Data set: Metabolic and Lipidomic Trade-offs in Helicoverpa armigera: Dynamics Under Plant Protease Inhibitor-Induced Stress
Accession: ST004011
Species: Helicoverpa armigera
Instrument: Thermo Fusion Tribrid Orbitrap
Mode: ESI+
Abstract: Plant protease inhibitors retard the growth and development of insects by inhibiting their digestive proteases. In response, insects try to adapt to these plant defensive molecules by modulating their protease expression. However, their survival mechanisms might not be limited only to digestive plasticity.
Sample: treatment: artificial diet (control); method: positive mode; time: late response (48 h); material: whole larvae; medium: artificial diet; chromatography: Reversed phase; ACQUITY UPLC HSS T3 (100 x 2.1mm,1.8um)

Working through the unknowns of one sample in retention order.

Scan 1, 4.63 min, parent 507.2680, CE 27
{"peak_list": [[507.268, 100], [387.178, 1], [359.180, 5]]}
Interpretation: Tentatively CCCc1ccc(C2OC(C(O)CO)C3OC(c4ccc(CCC)cc4)OC(CCC)C3O2)cc1 (C29H40O6, [M+Na]+).
Ranked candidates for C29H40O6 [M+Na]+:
55% CCCc1ccc(C2OC(C(O)CO)C3OC(c4ccc(CCC)cc4)OC(CCC)C3O2)cc1
45% other

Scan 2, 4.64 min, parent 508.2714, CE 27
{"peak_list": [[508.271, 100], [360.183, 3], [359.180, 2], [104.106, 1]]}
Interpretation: Tentatively CCCc1ccc(C2OC(C(O)CO)C3OC(c4ccc(CCC)cc4)OC(CCC)C3O2)cc1 (C29H40O6, [M+Na]+). The selected precursor is its M+1 isotope peak.

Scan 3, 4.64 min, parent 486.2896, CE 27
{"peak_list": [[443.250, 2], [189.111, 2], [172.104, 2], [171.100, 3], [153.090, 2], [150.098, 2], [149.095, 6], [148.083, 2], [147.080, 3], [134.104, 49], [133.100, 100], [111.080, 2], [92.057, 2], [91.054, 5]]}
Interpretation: Tentatively CCCc1ccc(C2OC(C(O)CO)C3OC(c4ccc(CCC)cc4)OC(CCC)C3O2)cc1 (C29H40O6, [M+H]+). The selected precursor is its M+1 isotope peak.

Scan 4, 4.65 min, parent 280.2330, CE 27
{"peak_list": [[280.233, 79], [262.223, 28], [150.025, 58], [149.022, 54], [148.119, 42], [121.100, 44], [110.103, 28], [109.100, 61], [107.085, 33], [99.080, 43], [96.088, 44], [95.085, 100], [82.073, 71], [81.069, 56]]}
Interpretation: Ion formula C18H31O2+; adduct and structure open. The selected precursor is its M+1 isotope peak.

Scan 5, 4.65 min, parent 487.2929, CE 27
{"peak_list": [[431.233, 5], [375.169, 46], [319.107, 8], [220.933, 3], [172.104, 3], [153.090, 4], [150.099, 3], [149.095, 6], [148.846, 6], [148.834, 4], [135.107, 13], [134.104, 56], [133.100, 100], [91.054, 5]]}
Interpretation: Best ion formula, uncertain: C29H41O6+. The selected precursor is its M+2 isotope peak.

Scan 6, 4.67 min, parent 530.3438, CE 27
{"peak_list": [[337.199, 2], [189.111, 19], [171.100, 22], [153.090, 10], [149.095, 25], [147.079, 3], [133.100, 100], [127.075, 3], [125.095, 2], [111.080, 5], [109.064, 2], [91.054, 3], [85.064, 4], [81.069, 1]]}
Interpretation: Likely formula C31H44O6 ([M+NH4]+, ion C31H48NO6+). Class: Benzene and substituted derivatives.
Peak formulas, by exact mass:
189.111 C9H17O4+
171.100 C9H15O3+
153.090 C9H13O2+
149.095 C10H13O+
133.100 C10H13+
111.080 C7H11O+

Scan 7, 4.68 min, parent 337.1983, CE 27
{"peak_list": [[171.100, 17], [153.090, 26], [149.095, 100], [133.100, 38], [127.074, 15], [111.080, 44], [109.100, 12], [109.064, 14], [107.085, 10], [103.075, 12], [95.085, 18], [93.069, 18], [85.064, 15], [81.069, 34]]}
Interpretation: Likely formula C19H28O5 ([M+H]+, ion C19H29O5+).
Peak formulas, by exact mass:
171.100 C9H15O3+
153.090 C9H13O2+
149.095 C10H13O+
133.100 C10H13+
127.074 C7H11O2+
111.080 C7H11O+
109.100 C8H13+
109.064 C7H9O+
107.085 C8H11+
103.075 C5H11O2+
95.085 C7H11+
93.069 C7H9+
85.064 C5H9O+
81.069 C6H9+

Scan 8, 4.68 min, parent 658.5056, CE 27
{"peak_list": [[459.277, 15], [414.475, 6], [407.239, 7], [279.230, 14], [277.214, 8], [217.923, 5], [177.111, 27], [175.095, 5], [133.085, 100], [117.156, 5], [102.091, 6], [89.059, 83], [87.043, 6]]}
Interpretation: Likely formula C33H68O11 ([M+NH4]+, ion C33H72NO11+).
Peak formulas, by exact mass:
459.277 C20H43O11+
279.230 C18H31O2+
277.214 C18H29O2+
177.111 C8H17O4+
175.095 C8H15O4+
133.085 C6H13O3+
89.059 C4H9O2+
87.043 C4H7O2+
Ranked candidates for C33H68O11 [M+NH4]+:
23% C13-Alcohol-10-ethoxylate, CCCCCCCCCCCCCOCCOCCOCCOCCOCCOCCOCCOCCOCCOCCO
20% CCCCCCCCCCCC(C)OCCOCCOCCOCCOCCOCCOCCOCCOCCOCCO
5% CC(C)CCCCCCCCCCOCCOCCOCCOCCOCCOCCOCCOCCOCCOCCO
52% other

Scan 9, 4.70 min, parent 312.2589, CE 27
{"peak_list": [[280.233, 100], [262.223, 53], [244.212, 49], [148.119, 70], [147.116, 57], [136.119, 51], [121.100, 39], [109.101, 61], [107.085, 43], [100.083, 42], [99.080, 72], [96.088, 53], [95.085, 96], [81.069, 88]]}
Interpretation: Best ion formula, uncertain: C19H35O3+. The selected precursor is its M+1 isotope peak.

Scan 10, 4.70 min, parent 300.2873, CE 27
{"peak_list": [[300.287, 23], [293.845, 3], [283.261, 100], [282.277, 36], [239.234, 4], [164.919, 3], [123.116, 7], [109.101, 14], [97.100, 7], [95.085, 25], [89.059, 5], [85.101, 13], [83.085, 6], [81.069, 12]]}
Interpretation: Likely Palmitoylethanolamide, CCCCCCCCCCCCCCCC(=O)NCCO or a close isomer (C18H37NO2, [M+H]+). Class: Organonitrogen compounds.
Peak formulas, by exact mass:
300.287 C18H38NO2+ precursor
283.261 C18H35O2+ loss of NH3
282.277 C18H36NO+ loss of H2O
123.116 C9H15+
109.101 C8H13+
97.100 C7H13+
95.085 C7H11+
85.101 C6H13+
83.085 C6H11+
81.069 C6H9+
Ranked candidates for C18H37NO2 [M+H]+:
76% Palmitoylethanolamide, CCCCCCCCCCCCCCCC(=O)NCCO
4% 2-aminoethyl hexadecanoate, CCCCCCCCCCCCCCCC(=O)OCCN
20% other

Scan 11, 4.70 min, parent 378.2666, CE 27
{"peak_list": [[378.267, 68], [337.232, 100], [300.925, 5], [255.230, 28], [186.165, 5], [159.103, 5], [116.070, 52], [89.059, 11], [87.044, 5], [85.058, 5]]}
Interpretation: Fragments with one fitting formula: 116.070 C5H10NO2+, 89.059 C4H9O2+, 87.044 C4H7O2+. Candidate ion formulas, none certain: C22H36NO4+ (score 0.23, explains 82%).

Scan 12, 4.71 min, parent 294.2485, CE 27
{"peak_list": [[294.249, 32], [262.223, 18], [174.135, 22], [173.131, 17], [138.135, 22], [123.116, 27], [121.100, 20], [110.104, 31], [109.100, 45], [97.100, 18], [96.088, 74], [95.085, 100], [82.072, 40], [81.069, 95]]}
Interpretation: Likely formula C19H32O2 ([M+H]+, ion C19H33O2+). The selected precursor is its M+1 isotope peak.

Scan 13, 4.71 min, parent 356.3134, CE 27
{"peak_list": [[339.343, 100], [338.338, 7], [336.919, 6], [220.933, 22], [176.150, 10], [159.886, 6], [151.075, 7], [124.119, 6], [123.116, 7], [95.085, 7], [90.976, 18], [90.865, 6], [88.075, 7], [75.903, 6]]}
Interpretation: Fragments with one fitting formula: 123.116 C9H15+, 95.085 C7H11+, 88.075 C4H10NO+.

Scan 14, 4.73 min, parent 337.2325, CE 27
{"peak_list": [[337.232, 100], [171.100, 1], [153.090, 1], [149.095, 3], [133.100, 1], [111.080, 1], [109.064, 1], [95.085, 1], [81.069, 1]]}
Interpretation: [M+Na]+ of C18H34O4, probably Dibutyl sebacate, CCCCOC(=O)CCCCCCCCC(=O)OCCCC. Class: Fatty Acyls. This ion alone may not settle the call.
Peak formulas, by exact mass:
337.232 C18H34NaO4+ precursor
171.100 C9H15O3+
153.090 C9H13O2+
149.095 C10H13O+
133.100 C10H13+
111.080 C7H11O+
109.064 C7H9O+
95.085 C7H11+
81.069 C6H9+

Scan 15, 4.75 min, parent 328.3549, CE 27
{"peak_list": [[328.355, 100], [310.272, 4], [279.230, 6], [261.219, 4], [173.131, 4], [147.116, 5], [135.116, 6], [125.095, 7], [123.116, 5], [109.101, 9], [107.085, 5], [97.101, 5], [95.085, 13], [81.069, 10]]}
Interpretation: Fragments with one fitting formula: 123.116 C9H15+, 109.101 C8H13+, 107.085 C8H11+, 97.101 C7H13+, 95.085 C7H11+, 81.069 C6H9+. Candidate ion formulas, none certain: C21H46NO+ (score 0.31, explains 82%). The spectrum may be mixed.

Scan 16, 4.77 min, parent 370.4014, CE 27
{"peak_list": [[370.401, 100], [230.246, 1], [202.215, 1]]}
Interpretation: Ion formula C24H52NO+; adduct and structure open.
Peak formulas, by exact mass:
370.401 C24H52NO+ precursor
230.246 C14H32NO+
202.215 C12H28NO+

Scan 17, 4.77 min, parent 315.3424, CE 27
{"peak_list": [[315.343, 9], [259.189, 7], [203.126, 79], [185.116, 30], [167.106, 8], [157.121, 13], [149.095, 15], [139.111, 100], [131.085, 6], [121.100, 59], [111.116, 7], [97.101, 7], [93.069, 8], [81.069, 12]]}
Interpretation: Fragments with one fitting formula: 111.116 C8H15+, 97.101 C7H13+, 93.069 C7H9+, 81.069 C6H9+. The spectrum may be mixed.

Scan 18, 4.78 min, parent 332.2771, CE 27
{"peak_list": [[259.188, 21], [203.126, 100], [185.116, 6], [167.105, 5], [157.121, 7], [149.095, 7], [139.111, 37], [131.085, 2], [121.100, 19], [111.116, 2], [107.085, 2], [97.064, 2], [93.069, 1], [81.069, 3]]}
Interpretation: [M+NH4]+ of C18H34O4, probably Dibutyl sebacate, CCCCOC(=O)CCCCCCCCC(=O)OCCCC. Class: Fatty Acyls.
Peak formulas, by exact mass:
259.188 C14H27O4+ (*OC(=O)CCCCCCCCC(=O)OCCCC)
203.126 C10H19O4+
167.105 C10H15O2+
157.121 C9H17O2+ (*CCCCC(=O)OCCCC)
149.095 C10H13O+
139.111 C9H15O+
121.100 C9H13+
Ranked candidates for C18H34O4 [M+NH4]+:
76% Dibutyl sebacate, CCCCOC(=O)CCCCCCCCC(=O)OCCCC
3% 1-O-butyl 10-O-(2-methylpropyl) decanedioate, CCCCOC(=O)CCCCCCCCC(=O)OCC(C)C
21% other

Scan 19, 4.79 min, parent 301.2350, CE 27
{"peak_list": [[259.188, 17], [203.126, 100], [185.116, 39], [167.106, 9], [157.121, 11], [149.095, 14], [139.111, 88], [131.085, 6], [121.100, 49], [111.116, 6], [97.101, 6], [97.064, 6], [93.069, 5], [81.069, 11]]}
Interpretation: Likely formula C17H32O4 ([M+H]+, ion C17H33O4+).
Peak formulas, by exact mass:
259.188 C14H27O4+ loss of C3H6
203.126 C10H19O4+ loss of C7H14
185.116 C10H17O3+
157.121 C9H17O2+
149.095 C10H13O+
139.111 C9H15O+
131.085 C10H11+
121.100 C9H13+
111.116 C8H15+
97.101 C7H13+
97.064 C6H9O+
93.069 C7H9+
81.069 C6H9+
Ranked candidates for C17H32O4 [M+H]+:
23% 10-O-butyl 1-O-propyl decanedioate, CCCCOC(=O)CCCCCCCCC(=O)OCCC
3% 10-O-(2-methylpropyl) 1-O-propyl decanedioate, CCCOC(=O)CCCCCCCCC(=O)OCC(C)C
74% other

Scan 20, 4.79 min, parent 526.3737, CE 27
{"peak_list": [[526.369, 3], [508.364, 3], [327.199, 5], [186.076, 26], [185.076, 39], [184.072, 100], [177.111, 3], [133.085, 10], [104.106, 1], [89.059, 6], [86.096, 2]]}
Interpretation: Best ion formula, uncertain: C26H55NO7P+. The selected precursor is its M+2 isotope peak.

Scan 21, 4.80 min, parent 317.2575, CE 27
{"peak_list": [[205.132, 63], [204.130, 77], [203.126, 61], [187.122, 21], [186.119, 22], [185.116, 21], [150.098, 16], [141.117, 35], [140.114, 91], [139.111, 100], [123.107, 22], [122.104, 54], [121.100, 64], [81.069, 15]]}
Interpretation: Fragments with one fitting formula: 121.100 C9H13+, 81.069 C6H9+.

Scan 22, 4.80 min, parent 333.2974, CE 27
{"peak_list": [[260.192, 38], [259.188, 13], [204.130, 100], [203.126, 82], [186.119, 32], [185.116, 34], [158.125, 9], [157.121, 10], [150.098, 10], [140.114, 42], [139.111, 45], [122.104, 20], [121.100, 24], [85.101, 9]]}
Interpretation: Ion formula C19H41O4+; adduct and structure open. A better scan would help confirm this. Some main peaks are unassigned, so the spectrum may be mixed. The spectrum may be mixed.

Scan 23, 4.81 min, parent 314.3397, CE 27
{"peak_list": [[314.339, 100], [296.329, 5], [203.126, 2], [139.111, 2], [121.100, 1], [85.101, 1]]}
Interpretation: Best ion formula, uncertain: C20H44NO+.
Peak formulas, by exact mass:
314.339 C20H44NO+ precursor
296.329 C20H42N+ loss of H2O
85.101 C6H13+

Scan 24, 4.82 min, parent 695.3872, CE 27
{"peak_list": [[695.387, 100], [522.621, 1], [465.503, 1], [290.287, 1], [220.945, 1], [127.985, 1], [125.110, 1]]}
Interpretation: Best ion formula, uncertain: C39H60KO8+. This ion alone may not settle the call.

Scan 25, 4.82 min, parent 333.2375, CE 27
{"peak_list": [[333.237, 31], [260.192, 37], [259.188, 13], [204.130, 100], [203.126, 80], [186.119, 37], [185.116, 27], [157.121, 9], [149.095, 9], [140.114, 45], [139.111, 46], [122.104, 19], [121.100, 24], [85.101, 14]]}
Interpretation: Ion formula C19H34NaO3+; adduct and structure open. This ion alone may not settle the call. Some main peaks are unassigned, so the spectrum may be mixed. The spectrum may be mixed.

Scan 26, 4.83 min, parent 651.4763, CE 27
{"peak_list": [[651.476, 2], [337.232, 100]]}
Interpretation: Tentatively Dibutyl sebacate, CCCCOC(=O)CCCCCCCCC(=O)OCCCC (C18H34O4, [2M+Na]+). This ion alone may not settle the call.
Peak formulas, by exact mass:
651.476 C36H68NaO8+ precursor
337.232 C18H34NaO4+

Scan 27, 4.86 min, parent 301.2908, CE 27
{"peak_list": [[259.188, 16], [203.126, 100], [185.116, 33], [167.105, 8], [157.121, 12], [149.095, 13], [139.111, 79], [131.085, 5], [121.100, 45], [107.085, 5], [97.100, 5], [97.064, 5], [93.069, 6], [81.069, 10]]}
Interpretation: Fragments with one fitting formula: 121.100 C9H13+, 93.069 C7H9+, 81.069 C6H9+. The spectrum may be mixed.

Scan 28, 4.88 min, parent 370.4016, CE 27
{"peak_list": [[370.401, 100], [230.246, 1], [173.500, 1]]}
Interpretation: Best ion formula, uncertain: C24H52NO+. A better scan would help confirm this.

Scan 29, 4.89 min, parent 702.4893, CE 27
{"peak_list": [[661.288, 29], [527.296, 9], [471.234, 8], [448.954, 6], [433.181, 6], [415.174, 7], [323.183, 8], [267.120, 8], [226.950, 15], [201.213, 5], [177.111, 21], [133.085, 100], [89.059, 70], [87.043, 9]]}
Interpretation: Fragments with one fitting formula: 89.059 C4H9O2+, 87.043 C4H7O2+. Possible markers: 89.059 (polyethylene glycol unit).
